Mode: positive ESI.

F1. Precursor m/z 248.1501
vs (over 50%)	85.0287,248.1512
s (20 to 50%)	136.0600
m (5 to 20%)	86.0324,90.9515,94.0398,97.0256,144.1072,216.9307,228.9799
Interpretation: Tentatively the lipid CAR 4:0;O (C11H21NO5, [M+H]+). RT = 0.8 min

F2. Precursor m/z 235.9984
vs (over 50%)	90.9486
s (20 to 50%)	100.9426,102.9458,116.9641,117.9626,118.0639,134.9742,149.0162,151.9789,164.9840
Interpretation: Unknown. RT = 1.2 min

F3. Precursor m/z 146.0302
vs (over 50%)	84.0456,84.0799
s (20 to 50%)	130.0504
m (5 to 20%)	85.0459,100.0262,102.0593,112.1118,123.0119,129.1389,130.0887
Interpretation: Fragments with one fitting formula: 84.0456 C4H6NO+. Often a marker: 84.0456 (glutamate or glutamine fragment); isomers are possible. RT = 0.3 min

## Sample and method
Source: Mus musculus
Mass spectrometer: maXis
Material: heart tissue
Health: uninfected control
Project: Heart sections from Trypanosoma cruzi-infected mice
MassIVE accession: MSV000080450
